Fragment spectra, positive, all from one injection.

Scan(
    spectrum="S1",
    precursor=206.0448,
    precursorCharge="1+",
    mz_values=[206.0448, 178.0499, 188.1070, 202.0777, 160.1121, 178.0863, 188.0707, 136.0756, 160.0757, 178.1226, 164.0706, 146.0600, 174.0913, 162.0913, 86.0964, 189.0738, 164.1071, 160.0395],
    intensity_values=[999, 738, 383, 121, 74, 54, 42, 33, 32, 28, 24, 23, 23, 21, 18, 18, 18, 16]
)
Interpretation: Best ion formula, uncertain: C10H8NO4+. The call may need more than this one scan. Observed at 2.5 min.
Structure candidates for C10H7NO4 [M+H]+, most likely first: 0.42 xanthurenic acid, O=C(O)c1cc(O)c2cccc(O)c2n1 | 0.03 6-hydroxykynurenic acid, O=C(O)c1cc(=O)c2cc(O)ccc2[nH]1 | 0.55 not listed
Assigned peaks: 178.0499 C9H8NO3+ (loss of CO) | 206.0448 C10H8NO4+ (precursor)

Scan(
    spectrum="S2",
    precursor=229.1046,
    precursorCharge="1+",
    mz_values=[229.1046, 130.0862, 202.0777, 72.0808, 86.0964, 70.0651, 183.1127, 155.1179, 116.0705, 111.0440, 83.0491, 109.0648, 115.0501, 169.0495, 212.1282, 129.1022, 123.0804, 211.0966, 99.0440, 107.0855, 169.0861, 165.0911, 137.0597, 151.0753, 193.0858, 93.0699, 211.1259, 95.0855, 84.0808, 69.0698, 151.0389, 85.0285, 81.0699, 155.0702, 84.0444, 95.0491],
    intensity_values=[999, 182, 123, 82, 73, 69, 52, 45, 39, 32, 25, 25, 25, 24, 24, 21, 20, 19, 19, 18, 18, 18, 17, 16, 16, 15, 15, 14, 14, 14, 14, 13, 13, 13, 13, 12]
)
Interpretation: Fragments with one fitting formula: 169.0495 C8H9O4+, 155.1179 C8H15N2O+, 155.0702 C8H11O3+, 93.0699 C7H9+, 86.0964 C5H12N+, 84.0808 C5H10N+, 84.0444 C4H6NO+, 72.0808 C4H10N+, 70.0651 C4H8N+, 69.0698 C5H9+. Formula: undetermined. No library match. Observed at 2.5 min.

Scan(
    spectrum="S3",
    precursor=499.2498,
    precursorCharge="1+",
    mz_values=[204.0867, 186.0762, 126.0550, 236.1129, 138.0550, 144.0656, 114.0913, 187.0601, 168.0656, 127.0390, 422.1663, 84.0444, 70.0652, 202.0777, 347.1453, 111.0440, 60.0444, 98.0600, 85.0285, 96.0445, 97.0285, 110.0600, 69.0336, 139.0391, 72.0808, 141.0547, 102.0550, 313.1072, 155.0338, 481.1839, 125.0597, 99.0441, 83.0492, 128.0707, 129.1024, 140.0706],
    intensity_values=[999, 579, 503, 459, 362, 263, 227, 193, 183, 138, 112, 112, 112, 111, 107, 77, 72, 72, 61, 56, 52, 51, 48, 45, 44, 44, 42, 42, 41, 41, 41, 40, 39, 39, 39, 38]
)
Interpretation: Ion C20H39N2O12+, likely [M+NH4]+ of C20H35NO12; structure open. Class: Organooxygen compounds. Observed at 2.6 min.
Assigned peaks: 60.0444 C2H6NO+ | 69.0336 C4H5O+ | 70.0652 C4H8N+ | 72.0808 C4H10N+ | 84.0444 C4H6NO+ | 85.0285 C4H5O2+ | 96.0445 C5H6NO+ | 97.0285 C5H5O2+ | 98.0600 C5H8NO+ | 99.0441 C5H7O2+ | 102.0550 C4H8NO2+ | 110.0600 C6H8NO+ | 111.0440 C6H7O2+ | 114.0913 C6H12NO+ | 125.0597 C7H9O2+ | 126.0550 C6H8NO2+ | 127.0390 C6H7O3+ | 138.0550 C7H8NO2+ | 139.0391 C7H7O3+ | 141.0547 C7H9O3+ | 144.0656 C6H10NO3+ | 155.0338 C7H7O4+ | 168.0656 C8H10NO3+ | 186.0762 C8H12NO4+ | 187.0601 C8H11O5+ | 204.0867 C8H14NO5+ | 236.1129 C9H18NO6+ | 422.1663 C17H28NO11+ (loss of C3H11NO)

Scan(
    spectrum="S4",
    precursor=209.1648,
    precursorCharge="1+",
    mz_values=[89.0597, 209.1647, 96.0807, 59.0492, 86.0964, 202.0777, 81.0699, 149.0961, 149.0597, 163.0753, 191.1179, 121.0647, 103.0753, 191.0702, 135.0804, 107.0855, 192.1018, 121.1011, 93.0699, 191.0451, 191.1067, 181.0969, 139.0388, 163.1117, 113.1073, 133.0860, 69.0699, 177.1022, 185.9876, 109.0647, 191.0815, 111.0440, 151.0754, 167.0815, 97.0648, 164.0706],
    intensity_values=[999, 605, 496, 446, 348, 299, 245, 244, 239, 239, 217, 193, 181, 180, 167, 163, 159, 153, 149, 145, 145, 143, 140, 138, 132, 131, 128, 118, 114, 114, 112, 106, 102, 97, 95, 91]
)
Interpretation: Best ion formula, uncertain: C12H21N2O+. Observed at 2.4 min.

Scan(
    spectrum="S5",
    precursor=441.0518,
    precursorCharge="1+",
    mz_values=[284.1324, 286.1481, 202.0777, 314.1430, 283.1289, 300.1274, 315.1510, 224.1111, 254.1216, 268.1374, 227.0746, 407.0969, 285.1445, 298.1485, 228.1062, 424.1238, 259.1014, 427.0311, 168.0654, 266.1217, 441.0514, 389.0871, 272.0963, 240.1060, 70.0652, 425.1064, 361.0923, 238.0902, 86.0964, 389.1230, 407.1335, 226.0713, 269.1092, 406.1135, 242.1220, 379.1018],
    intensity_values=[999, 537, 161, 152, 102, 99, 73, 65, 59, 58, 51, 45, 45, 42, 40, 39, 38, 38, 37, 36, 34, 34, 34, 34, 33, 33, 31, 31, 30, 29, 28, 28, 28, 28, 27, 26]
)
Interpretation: Probably not a sample metabolite as such: calcium adduct ion, CaC17H21O9S+. Observed at 2.5 min.

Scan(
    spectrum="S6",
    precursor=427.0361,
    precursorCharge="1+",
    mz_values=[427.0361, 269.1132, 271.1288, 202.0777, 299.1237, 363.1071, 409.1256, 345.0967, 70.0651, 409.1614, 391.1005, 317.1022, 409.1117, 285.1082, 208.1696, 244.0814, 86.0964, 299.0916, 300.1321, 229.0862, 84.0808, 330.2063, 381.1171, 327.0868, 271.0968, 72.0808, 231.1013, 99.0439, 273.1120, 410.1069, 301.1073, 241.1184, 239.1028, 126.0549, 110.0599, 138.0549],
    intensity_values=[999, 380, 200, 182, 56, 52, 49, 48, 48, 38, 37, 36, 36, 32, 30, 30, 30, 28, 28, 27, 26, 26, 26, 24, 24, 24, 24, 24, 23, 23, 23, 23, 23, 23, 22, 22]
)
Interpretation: Fragments with one fitting formula: 138.0549 C7H8NO2+, 126.0549 C6H8NO2+, 110.0599 C6H8NO+, 99.0439 C5H7O2+, 86.0964 C5H12N+, 84.0808 C5H10N+, 72.0808 C4H10N+, 70.0651 C4H8N+. Formula: undetermined. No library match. Observed at 2.6 min.

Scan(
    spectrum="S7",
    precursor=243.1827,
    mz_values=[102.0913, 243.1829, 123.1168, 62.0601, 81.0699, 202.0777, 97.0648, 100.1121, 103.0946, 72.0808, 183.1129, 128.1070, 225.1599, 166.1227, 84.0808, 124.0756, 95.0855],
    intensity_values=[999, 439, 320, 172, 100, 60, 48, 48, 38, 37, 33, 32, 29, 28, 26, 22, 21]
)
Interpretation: Fragments with one fitting formula: 123.1168 C9H15+, 102.0913 C5H12NO+, 81.0699 C6H9+, 62.0601 C2H8NO+. Formula: undetermined. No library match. Observed at 2.4 min.

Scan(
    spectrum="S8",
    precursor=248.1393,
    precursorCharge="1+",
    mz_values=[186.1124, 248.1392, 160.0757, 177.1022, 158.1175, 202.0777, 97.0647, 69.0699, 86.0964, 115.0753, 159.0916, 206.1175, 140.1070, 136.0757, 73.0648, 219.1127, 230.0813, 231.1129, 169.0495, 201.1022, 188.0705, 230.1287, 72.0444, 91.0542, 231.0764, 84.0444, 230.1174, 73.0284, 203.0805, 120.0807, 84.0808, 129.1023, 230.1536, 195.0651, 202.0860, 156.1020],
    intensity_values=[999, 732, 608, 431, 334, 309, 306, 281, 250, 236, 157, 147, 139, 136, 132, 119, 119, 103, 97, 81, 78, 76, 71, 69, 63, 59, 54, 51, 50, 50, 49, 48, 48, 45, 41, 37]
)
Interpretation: Best ion formula, uncertain: C13H18N3O2+. Observed at 2.6 min.
Assigned peaks: 69.0699 C5H9+ | 72.0444 C3H6NO+ | 73.0284 C3H5O2+ | 73.0648 C4H9O+ | 84.0444 C4H6NO+ | 84.0808 C5H10N+ | 86.0964 C5H12N+ | 91.0542 C7H7+ | 97.0647 C6H9O+ | 115.0753 C6H11O2+ | 120.0807 C8H10N+ | 129.1023 C6H13N2O+ | 136.0757 C8H10NO+ | 140.1070 C8H14NO+ | 159.0916 C10H11N2+ (loss of C3H7NO2) | 160.0757 C10H10NO+ (loss of C3H8N2O) | 177.1022 C10H13N2O+ (loss of C3H5NO) | 188.0705 C11H10NO2+ (loss of C2H8N2) | 201.1022 C12H13N2O+ (loss of CH5NO) | 206.1175 C12H16NO2+ (loss of CH2N2) | 219.1127 C12H15N2O2+ (loss of CH3N) | 230.1287 C13H16N3O+ (loss of H2O) | 231.1129 C13H15N2O2+ (loss of NH3) | 248.1392 C13H18N3O2+ (precursor)

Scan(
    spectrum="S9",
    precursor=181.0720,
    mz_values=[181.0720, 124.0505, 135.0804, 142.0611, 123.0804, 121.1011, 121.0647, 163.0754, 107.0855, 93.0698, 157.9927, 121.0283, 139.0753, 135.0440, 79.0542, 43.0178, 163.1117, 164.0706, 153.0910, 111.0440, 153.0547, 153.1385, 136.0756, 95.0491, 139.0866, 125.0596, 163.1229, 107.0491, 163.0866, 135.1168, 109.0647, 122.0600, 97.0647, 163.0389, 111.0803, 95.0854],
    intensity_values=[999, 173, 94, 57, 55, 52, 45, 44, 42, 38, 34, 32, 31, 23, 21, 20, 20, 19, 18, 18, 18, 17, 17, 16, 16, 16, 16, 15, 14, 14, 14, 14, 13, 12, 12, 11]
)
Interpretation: Ion C7H9N4O2+, likely [M+H]+ of C7H8N4O2; structure open. Observed at 2.4 min.

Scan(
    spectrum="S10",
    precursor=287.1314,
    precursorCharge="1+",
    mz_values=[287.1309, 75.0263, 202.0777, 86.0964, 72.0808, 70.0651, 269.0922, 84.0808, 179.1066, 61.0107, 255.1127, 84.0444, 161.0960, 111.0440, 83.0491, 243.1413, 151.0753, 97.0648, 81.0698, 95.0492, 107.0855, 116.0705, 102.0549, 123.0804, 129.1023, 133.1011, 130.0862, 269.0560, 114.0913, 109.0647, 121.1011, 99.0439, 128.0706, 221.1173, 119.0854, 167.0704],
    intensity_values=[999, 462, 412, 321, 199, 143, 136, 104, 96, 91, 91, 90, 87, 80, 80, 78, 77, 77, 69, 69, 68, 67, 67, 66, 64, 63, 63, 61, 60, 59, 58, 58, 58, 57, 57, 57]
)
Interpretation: Neutral losses: CO2 to 243.1413. Fragments with one fitting formula: 167.0704 C9H11O3+, 151.0753 C9H11O2+, 133.1011 C10H13+, 130.0862 C6H12NO2+, 129.1023 C6H13N2O+, 128.0706 C6H10NO2+, 119.0854 C9H11+, 116.0705 C5H10NO2+, 111.0440 C6H7O2+, 109.0647 C7H9O+, 107.0855 C8H11+, 102.0549 C4H8NO2+, 99.0439 C5H7O2+, 97.0648 C6H9O+, 95.0492 C6H7O+, 86.0964 C5H12N+, 84.0808 C5H10N+, 84.0444 C4H6NO+, 83.0491 C5H7O+, 81.0698 C6H9+, 72.0808 C4H10N+, 70.0651 C4H8N+. Formula: undetermined. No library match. Observed at 2.6 min.

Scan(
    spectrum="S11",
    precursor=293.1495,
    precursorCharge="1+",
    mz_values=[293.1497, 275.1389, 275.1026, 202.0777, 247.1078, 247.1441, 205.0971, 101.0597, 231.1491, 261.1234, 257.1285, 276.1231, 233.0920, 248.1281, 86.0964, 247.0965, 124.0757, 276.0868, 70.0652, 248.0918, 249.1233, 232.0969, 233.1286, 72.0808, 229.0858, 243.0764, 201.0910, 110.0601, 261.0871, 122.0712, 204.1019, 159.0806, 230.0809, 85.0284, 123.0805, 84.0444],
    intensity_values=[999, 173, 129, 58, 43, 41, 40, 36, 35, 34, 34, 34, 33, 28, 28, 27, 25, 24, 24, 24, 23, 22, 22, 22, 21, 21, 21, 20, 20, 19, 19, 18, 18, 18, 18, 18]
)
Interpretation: Neutral losses: H2O to 275.1389, CH4O to 261.1234, CH2O2 to 247.1441, C2H6O to 247.1078. Fragments with one fitting formula: 124.0757 C7H10NO+, 122.0712 C6H8N3+, 110.0601 C6H8NO+, 101.0597 C5H9O2+, 86.0964 C5H12N+, 85.0284 C4H5O2+, 84.0444 C4H6NO+, 72.0808 C4H10N+, 70.0652 C4H8N+. Formula: undetermined. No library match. Observed at 2.5 min.

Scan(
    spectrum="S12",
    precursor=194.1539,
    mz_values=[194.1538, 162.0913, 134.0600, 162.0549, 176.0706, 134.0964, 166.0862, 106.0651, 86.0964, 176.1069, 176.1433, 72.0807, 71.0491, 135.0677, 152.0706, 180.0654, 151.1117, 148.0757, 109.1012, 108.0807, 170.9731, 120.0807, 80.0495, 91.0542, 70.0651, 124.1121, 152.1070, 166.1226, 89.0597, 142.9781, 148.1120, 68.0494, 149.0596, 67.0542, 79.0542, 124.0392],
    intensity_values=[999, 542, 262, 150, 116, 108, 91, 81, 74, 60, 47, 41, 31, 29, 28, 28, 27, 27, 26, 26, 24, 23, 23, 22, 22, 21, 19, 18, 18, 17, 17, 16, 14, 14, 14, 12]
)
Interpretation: Ion C12H20NO+, likely [M+H]+ of C12H19NO; structure open. Observed at 2.4 min.

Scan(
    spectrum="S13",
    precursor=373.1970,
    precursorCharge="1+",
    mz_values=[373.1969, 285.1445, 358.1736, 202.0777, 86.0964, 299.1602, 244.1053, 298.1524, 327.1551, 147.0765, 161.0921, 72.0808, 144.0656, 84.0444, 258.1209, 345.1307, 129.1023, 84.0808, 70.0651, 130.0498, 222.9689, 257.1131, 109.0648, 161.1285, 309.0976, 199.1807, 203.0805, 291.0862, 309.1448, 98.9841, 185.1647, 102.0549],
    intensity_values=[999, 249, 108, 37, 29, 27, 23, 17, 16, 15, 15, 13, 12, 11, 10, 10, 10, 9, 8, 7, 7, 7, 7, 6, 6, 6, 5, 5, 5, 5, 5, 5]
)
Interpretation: Tentative formulas, best first: C17H29N2O7+ (94% of fragment height). If C17H29N2O7+: main product ions: 327.1551 C15H23N2O6+, 299.1602 C14H23N2O5+, 285.1445 C13H21N2O5+, 161.0921 C6H13N2O3+, 147.0765 C5H11N2O3+, 144.0656 C6H10NO3+, 86.0964 C5H12N+, 84.0444 C4H6NO+, 72.0808 C4H10N+. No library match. Observed at 2.5 min.

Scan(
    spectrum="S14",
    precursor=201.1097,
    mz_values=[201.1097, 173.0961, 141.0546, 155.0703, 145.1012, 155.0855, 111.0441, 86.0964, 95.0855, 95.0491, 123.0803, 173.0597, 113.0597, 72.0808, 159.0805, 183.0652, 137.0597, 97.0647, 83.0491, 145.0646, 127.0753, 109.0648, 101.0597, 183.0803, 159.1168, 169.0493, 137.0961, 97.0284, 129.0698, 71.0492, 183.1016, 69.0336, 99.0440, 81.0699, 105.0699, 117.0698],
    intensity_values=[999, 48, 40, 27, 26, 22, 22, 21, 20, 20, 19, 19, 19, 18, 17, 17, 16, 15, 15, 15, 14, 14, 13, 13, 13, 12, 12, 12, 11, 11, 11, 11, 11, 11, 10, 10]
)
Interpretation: Fragments with one fitting formula: 155.0703 C8H11O3+, 141.0546 C7H9O3+, 127.0753 C7H11O2+, 72.0808 C4H10N+. Formula: undetermined. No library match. Observed at 2.5 min.

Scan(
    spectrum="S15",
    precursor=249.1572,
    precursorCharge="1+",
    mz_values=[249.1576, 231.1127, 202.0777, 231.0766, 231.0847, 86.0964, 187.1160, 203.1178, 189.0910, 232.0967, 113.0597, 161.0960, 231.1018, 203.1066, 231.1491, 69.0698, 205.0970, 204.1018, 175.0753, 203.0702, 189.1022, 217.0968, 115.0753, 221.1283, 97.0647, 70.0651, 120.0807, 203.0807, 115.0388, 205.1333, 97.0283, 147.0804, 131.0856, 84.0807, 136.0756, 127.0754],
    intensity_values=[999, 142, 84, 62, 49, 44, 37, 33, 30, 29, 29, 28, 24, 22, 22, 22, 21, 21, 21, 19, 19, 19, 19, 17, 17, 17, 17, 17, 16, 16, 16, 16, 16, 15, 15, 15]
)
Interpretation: The ion is C12H22N2NaO2+. Another ion of the same compound would help confirm this. Observed at 2.4 min.

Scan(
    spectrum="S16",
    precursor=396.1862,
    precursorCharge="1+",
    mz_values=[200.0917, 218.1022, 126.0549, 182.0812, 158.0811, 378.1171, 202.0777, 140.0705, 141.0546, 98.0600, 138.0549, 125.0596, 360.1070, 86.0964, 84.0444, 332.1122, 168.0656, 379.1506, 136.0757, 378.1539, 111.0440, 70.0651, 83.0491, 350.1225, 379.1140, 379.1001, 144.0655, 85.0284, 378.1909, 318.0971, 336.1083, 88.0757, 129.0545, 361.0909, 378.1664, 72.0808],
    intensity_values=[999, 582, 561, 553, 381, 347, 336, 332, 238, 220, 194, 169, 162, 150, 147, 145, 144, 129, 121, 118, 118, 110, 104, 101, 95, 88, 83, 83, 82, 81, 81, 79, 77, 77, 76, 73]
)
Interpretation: Ion C16H30NO10+, likely [M+H]+ of C16H29NO10; structure open. Observed at 2.5 min.
Assigned peaks: 70.0651 C4H8N+ | 72.0808 C4H10N+ | 83.0491 C5H7O+ | 84.0444 C4H6NO+ | 85.0284 C4H5O2+ | 86.0964 C5H12N+ | 88.0757 C4H10NO+ | 98.0600 C5H8NO+ | 111.0440 C6H7O2+ | 125.0596 C7H9O2+ | 126.0549 C6H8NO2+ | 129.0545 C6H9O3+ | 136.0757 C8H10NO+ | 138.0549 C7H8NO2+ | 140.0705 C7H10NO2+ | 141.0546 C7H9O3+ | 144.0655 C6H10NO3+ | 158.0811 C7H12NO3+ | 168.0656 C8H10NO3+ | 182.0812 C9H12NO3+ | 200.0917 C9H14NO4+ | 218.1022 C9H16NO5+

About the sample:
Mass spectrometer: Orbitrap Exploris 120
Study design: Interlaboratory LC-MS comparison of marine dissolved organic matter and algal extracts. Samples include an algal extract, a marine DOM sample, and mixtures of the two at different ratios, measured in triplicate with blanks and QC.
Preparation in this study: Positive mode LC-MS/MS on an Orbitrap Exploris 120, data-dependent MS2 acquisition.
This injection: material: marine dissolved organic matter; method: positive mode, MS2, Orbitrap Exploris 120
Study: DOM Interlab LCMS Study - Lab 19
